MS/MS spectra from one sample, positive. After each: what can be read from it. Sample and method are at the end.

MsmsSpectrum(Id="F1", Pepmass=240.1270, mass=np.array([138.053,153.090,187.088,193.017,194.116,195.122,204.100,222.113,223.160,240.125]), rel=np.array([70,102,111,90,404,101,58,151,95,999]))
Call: Ion formula probably C12H18NO4+. A better scan would help confirm this. RT = 2.4 min

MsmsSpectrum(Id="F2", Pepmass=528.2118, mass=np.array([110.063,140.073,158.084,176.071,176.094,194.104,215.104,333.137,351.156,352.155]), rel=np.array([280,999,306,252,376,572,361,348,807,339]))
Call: Ranked ion formulas (unconfirmed): C28H29F3N3O4+ 0.10. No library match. RT = 2.4 min

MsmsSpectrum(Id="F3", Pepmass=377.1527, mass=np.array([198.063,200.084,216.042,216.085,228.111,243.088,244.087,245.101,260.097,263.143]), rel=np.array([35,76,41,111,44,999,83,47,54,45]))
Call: Fragments: 263.143 C14H19N2O3+, 245.101 C11H17O6+, 244.087 C16H10N3+, 216.042 C10H6N3O3+. [M+H]+ of C17H20N4O6; best candidate, uncertain: Riboflavin, Cc1cc2nc3c(=O)[nH]c(=O)nc-3n(CC(O)C(O)C(O)CO)c2cc1C. Confidence 0.62. RT = 2.4 min.
Chance of each structure for C17H20N4O6 [M+H]+: Riboflavin, Cc1cc2nc3c(=O)[nH]c(=O)nc-3n(CC(O)C(O)C(O)CO)c2cc1C, p=62%; not listed, p=38%

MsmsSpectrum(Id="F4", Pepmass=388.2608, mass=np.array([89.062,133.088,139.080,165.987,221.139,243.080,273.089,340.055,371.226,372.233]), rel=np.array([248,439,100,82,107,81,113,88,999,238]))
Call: [M+NH4]+ of C16H34O9, probably Octaethylene glycol, OCCOCCOCCOCCOCCOCCOCCOCCO. A better scan would help confirm this. Confidence 0.79. RT = 2.5 min.
Chance of each structure for C16H34O9 [M+NH4]+: Octaethylene glycol, OCCOCCOCCOCCOCCOCCOCCOCCO, p=79%; not listed, p=21%

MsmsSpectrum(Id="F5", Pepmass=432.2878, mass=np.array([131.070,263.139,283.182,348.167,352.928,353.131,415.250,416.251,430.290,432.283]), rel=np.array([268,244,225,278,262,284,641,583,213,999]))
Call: Ion formula C18H42NO10+; adduct and structure open. A better scan would help confirm this. RT = 2.6 min

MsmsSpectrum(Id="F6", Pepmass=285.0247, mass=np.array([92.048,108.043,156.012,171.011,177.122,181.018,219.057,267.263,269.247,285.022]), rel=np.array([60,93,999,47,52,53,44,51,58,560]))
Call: Main product ions: 156.012 C6H6NO2S+, 92.048 C6H6N+. [M+H]+ of C10H9ClN4O2S, probably Sulfachloropyridazine, Nc1ccc(S(=O)(=O)Nc2ccc(Cl)nn2)cc1. Confidence 0.87. RT = 2.6 min.
Chance of each structure for C10H9ClN4O2S [M+H]+: Sulfachloropyridazine, Nc1ccc(S(=O)(=O)Nc2ccc(Cl)nn2)cc1, p=87%; Sulfaclozine, Nc1ccc(S(=O)(=O)Nc2cncc(Cl)n2)cc1, p=4%; not listed, p=9%

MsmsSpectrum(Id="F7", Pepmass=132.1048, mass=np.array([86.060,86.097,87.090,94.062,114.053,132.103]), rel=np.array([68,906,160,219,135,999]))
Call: Fragments with one fitting formula: 86.097 C5H12N+. Commonly read as 86.097 (leucine or isoleucine immonium), though other structures fit. Formula: undetermined. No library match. RT = 2.6 min

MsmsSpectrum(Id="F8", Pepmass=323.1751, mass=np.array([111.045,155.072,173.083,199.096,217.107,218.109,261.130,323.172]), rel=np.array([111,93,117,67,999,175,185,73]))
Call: Peaks explained: 217.107 C10H17O5+, 173.083 C8H13O4+, 111.045 C6H7O2+. [M+H]+ of C14H26O8, probably bis[2-(2-hydroxyethoxy)ethyl] hexanedioate, O=C(CCCCC(=O)OCCOCCO)OCCOCCO. Confidence 0.71. RT = 2.7 min.
Chance of each structure for C14H26O8 [M+H]+: bis[2-(2-hydroxyethoxy)ethyl] hexanedioate, O=C(CCCCC(=O)OCCOCCO)OCCOCCO, p=71%; not listed, p=29%

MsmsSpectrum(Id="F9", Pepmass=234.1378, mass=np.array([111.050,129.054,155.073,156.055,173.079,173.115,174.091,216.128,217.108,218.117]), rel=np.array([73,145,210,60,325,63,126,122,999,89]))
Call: Mass differences fit H2O to 216.128. [M+NH4]+ of C10H16O5; best candidate, uncertain: Lactone G (AA-DEG), O=C1CCCCC(=O)OCCOCCO1. A better scan would help confirm this. Confidence 0.55. RT = 2.7 min.
Chance of each structure for C10H16O5 [M+NH4]+: Lactone G (AA-DEG), O=C1CCCCC(=O)OCCOCCO1, p=55%; 6-(2-ethenoxyethoxy)-6-oxohexanoic acid, C=COCCOC(=O)CCCCC(=O)O, p=3%; not listed, p=42%

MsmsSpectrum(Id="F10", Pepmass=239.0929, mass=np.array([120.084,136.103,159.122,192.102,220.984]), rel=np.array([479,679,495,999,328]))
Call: Ion formula probably C10H16NaO5+. Another ion of the same compound would help confirm this. RT = 2.7 min

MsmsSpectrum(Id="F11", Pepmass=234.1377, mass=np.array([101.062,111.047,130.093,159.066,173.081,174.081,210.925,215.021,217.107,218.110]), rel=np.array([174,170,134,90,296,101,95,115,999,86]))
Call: [M+NH4]+ of C10H16O5; best candidate, uncertain: Lactone G (AA-DEG), O=C1CCCCC(=O)OCCOCCO1. A better scan would help confirm this. Confidence 0.54. RT = 2.7 min.
Chance of each structure for C10H16O5 [M+NH4]+: Lactone G (AA-DEG), O=C1CCCCC(=O)OCCOCCO1, p=54%; 6-(2-ethenoxyethoxy)-6-oxohexanoic acid, C=COCCOC(=O)CCCCC(=O)O, p=3%; not listed, p=43%

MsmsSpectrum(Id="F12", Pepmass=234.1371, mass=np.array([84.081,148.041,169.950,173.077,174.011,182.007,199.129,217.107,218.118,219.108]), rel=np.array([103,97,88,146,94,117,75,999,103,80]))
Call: [M+NH4]+ of C10H16O5, probably Lactone G (AA-DEG), O=C1CCCCC(=O)OCCOCCO1. A better scan would help confirm this. Confidence 0.84. RT = 2.7 min.
Chance of each structure for C10H16O5 [M+NH4]+: Lactone G (AA-DEG), O=C1CCCCC(=O)OCCOCCO1, p=84%; not listed, p=16%

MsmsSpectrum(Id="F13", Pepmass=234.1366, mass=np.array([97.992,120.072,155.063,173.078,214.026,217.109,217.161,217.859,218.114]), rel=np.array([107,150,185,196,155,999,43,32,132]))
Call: Mass differences fit NH3 to 217.109. [M+NH4]+ of C10H16O5, probably Lactone G (AA-DEG), O=C1CCCCC(=O)OCCOCCO1. A better scan would help confirm this. Confidence 0.83. RT = 2.8 min.
Chance of each structure for C10H16O5 [M+NH4]+: Lactone G (AA-DEG), O=C1CCCCC(=O)OCCOCCO1, p=83%; not listed, p=17%

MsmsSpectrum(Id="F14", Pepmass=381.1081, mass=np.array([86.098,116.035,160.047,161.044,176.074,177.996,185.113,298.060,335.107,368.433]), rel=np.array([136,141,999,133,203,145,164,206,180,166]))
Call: Fragments with one fitting formula: 86.098 C5H12N+. Formula: undetermined. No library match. RT = 2.9 min

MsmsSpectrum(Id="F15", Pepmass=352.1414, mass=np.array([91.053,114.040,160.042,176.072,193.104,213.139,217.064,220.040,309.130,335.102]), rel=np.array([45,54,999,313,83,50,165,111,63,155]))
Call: Ranked ion formulas (unconfirmed): C21H22NO2S+ 0.20. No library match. RT = 2.9 min

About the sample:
Source: Homo sapiens
MS platform: maXis
Preparation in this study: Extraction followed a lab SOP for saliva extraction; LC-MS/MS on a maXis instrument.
Study design: Cultures of human cells and their media were analysed by LC-MS on a maXis instrument.
This injection: material: cell culture; method: maXis
Data set: Human cell cultures
